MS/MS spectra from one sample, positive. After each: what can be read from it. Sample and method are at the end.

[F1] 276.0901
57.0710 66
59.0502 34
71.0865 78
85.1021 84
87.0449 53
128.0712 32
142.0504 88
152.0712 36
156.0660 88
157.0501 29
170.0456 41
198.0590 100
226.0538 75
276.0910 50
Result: Low-mass fragments fit 142.0504 C6H8NO3+, 128.0712 C6H10NO2+, 87.0449 C4H7O2+, 85.1021 C6H13+, 71.0865 C5H11+, 59.0502 C3H7O+. Formula: undetermined. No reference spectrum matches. RT = 82 s

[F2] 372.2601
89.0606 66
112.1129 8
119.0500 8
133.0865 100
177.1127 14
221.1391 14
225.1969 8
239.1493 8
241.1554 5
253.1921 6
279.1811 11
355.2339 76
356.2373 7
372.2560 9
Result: Low-mass fragments fit 133.0865 C6H13O3+, 112.1129 C7H14N+, 89.0606 C4H9O2+. Formula: undetermined. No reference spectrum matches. RT = 85 s

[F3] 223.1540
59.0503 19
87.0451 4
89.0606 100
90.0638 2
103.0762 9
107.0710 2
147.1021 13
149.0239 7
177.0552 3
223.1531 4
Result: Low-mass fragments fit 103.0762 C5H11O2+, 89.0606 C4H9O2+. Formula: undetermined. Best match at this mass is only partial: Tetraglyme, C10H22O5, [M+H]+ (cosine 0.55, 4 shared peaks). RT = 87 s

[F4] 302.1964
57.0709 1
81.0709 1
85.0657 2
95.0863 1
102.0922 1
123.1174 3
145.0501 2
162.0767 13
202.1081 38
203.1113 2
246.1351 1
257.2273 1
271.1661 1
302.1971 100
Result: Low-mass fragments fit 123.1174 C9H15+. Formula: undetermined. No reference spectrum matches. RT = 88 s

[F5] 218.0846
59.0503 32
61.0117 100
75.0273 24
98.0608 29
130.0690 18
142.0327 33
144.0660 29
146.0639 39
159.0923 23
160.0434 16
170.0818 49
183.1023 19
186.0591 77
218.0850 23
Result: Low-mass fragments fit 144.0660 C6H10NO3+, 98.0608 C5H8NO+. Formula: undetermined. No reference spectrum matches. RT = 88 s

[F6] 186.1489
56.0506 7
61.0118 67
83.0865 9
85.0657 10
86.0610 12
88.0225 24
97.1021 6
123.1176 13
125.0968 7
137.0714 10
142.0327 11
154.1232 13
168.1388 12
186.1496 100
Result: Low-mass fragments fit 125.0968 C8H13O+, 123.1176 C9H15+, 97.1021 C7H13+, 86.0610 C4H8NO+, 85.0657 C5H9O+, 83.0865 C6H11+. Formula: undetermined. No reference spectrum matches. RT = 89 s

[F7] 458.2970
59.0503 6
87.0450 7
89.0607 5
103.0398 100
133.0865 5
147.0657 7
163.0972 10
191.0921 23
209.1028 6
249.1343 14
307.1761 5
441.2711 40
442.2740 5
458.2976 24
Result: Low-mass fragments fit 103.0398 C4H7O3+, 87.0450 C4H7O2+. Formula: undetermined. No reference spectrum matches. RT = 89 s

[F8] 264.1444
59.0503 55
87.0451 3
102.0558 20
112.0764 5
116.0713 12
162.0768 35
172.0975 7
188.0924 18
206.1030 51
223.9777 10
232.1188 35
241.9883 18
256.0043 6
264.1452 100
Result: Low-mass fragments fit 116.0713 C5H10NO2+, 112.0764 C6H10NO+, 102.0558 C4H8NO2+, 87.0451 C4H7O2+. Formula: undetermined. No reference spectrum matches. RT = 90 s

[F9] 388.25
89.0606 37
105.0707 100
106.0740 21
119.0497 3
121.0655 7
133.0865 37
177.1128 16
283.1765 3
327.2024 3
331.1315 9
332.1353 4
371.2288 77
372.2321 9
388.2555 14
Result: Low-mass fragments fit 133.0865 C6H13O3+, 121.0655 C8H9O+, 105.0707 C8H9+, 89.0606 C4H9O2+. Formula: undetermined. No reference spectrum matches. RT = 90 s

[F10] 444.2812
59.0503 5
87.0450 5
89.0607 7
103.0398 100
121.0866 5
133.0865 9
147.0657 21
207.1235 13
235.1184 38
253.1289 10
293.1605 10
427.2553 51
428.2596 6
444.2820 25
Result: Low-mass fragments fit 133.0865 C6H13O3+, 121.0866 C5H13O3+, 103.0398 C4H7O3+, 89.0607 C4H9O2+, 87.0450 C4H7O2+. Formula: undetermined. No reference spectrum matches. RT = 93 s

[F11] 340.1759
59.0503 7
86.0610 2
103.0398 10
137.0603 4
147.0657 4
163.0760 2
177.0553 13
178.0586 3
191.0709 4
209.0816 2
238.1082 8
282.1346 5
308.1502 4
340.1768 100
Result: Low-mass fragments fit 103.0398 C4H7O3+, 86.0610 C4H8NO+. Formula: undetermined. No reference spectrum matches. RT = 93 s

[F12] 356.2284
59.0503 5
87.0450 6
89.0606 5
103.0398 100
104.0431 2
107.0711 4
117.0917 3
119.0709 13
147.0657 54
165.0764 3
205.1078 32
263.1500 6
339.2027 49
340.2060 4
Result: Low-mass fragments fit 119.0709 C5H11O3+, 103.0398 C4H7O3+, 87.0450 C4H7O2+. Formula: undetermined. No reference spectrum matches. RT = 94 s

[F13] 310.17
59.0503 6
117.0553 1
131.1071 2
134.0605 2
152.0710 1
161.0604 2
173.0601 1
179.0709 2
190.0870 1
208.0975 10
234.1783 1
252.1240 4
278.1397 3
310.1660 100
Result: Low-mass fragments fit 117.0553 C5H9O3+. Formula: undetermined. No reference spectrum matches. RT = 95 s

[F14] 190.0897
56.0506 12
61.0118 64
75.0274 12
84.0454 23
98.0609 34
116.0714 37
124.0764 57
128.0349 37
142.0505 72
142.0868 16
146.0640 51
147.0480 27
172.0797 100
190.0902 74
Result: Low-mass fragments fit 142.0868 C7H12NO2+, 116.0714 C5H10NO2+, 98.0609 C5H8NO+, 84.0454 C4H6NO+. Formula: undetermined. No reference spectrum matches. RT = 96 s

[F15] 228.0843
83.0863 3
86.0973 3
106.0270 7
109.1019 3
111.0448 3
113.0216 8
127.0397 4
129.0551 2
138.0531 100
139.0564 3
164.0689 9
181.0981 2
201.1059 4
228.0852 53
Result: Formula: undetermined. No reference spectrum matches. RT = 97 s

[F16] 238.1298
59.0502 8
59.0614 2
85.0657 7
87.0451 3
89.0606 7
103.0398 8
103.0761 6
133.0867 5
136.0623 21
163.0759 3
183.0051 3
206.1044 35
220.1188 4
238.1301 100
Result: Low-mass fragments fit 136.0623 C5H6N5+, 133.0867 C6H13O3+, 103.0761 C5H11O2+, 103.0398 C4H7O3+, 89.0606 C4H9O2+, 87.0451 C4H7O2+, 85.0657 C5H9O+, 59.0614 C2H7N2+, 59.0502 C3H7O+. Formula: undetermined. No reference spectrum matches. RT = 99 s

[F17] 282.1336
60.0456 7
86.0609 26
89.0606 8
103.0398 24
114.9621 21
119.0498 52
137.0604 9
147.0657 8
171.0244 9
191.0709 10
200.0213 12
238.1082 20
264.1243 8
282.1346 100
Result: Low-mass fragments fit 103.0398 C4H7O3+, 89.0606 C4H9O2+, 86.0609 C4H8NO+. Formula: undetermined. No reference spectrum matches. RT = 101 s

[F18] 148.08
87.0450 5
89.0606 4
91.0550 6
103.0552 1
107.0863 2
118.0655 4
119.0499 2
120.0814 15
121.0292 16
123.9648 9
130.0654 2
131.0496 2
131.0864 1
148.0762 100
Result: Formula: undetermined. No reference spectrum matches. RT = 104 s

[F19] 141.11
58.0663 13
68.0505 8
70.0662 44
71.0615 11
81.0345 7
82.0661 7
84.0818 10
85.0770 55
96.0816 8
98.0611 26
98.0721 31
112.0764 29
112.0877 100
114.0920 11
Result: Formula: undetermined. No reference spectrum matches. RT = 106 s

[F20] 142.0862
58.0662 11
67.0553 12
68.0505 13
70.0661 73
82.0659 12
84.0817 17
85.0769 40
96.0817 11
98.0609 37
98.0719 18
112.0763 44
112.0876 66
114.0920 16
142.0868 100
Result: Low-mass fragments fit 114.0920 C6H12NO+, 112.0763 C6H10NO+, 98.0609 C5H8NO+, 96.0817 C6H10N+, 85.0769 C4H9N2+, 84.0817 C5H10N+, 82.0659 C5H8N+, 70.0661 C4H8N+, 68.0505 C4H6N+, 67.0553 C5H7+, 58.0662 C3H8N+. Formula: undetermined. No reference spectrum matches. RT = 107 s

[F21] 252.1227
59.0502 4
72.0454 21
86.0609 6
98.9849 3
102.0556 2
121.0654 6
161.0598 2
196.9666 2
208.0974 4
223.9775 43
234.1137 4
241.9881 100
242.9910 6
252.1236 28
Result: Low-mass fragments fit 121.0654 C8H9O+, 86.0609 C4H8NO+, 72.0454 C3H6NO+. Formula: undetermined. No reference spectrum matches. RT = 116 s

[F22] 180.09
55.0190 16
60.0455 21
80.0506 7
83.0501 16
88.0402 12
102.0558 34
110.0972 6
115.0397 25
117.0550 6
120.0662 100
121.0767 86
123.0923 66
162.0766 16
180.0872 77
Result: Low-mass fragments fit 123.0923 C7H11N2+, 121.0767 C7H9N2+, 110.0972 C7H12N+. Formula: undetermined. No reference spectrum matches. RT = 118 s

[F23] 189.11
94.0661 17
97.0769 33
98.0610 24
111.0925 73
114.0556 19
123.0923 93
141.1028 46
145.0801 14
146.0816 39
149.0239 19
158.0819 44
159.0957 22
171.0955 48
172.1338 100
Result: Low-mass fragments fit 158.0819 C7H12NO3+, 146.0816 C6H12NO3+, 123.0923 C7H11N2+, 114.0556 C5H8NO2+, 111.0925 C6H11N2+, 97.0769 C5H9N2+. Formula: undetermined. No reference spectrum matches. RT = 120 s

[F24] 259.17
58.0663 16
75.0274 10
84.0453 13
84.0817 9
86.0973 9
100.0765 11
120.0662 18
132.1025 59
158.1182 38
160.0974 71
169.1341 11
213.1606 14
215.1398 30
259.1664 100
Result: Low-mass fragments fit 86.0973 C5H12N+, 84.0817 C5H10N+. Formula: undetermined. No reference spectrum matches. RT = 128 s

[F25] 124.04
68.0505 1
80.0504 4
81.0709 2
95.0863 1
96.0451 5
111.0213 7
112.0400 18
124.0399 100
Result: Low-mass fragments fit 96.0451 C5H6NO+, 80.0504 C5H6N+, 68.0505 C4H6N+. Formula: undetermined. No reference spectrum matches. RT = 133 s

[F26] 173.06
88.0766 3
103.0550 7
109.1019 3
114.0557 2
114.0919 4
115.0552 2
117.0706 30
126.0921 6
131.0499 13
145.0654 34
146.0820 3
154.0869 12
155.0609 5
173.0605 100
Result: Low-mass fragments fit 126.0921 C7H12NO+, 117.0706 C9H9+, 115.0552 C9H7+, 103.0550 C8H7+. Formula: undetermined. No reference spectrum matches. RT = 135 s

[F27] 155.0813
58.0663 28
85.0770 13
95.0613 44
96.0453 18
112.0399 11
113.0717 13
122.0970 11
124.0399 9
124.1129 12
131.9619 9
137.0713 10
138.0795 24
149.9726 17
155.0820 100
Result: Low-mass fragments fit 124.0399 C6H6NO2+, 113.0717 C5H9N2O+, 112.0399 C5H6NO2+, 96.0453 C5H6NO+, 95.0613 C5H7N2+, 85.0770 C4H9N2+. Formula: undetermined. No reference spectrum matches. RT = 135 s

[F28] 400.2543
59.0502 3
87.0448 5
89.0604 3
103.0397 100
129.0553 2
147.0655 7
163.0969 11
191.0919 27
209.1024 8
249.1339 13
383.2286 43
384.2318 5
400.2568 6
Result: Low-mass fragments fit 103.0397 C4H7O3+. Formula: undetermined. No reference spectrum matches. RT = 137 s

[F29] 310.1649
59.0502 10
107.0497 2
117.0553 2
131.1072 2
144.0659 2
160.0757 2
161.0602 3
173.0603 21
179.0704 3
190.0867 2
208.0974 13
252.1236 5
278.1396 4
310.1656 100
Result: Low-mass fragments fit 144.0659 C6H10NO3+, 131.1072 C7H15O2+, 117.0553 C5H9O3+, 107.0497 C7H7O+, 59.0502 C3H7O+. Formula: undetermined. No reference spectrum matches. RT = 141 s

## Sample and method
Organism: Avena barbata
MS platform: Q Exactive
Study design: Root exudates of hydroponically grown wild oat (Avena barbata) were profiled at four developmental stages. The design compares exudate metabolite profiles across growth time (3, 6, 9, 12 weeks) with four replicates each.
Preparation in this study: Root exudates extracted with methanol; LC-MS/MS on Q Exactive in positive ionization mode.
Sample metadata: material: root exudate; setting: hydroponic culture; extract: methanol; time: 6 weeks; method: positive mode, MS/MS, Q Exactive
Title: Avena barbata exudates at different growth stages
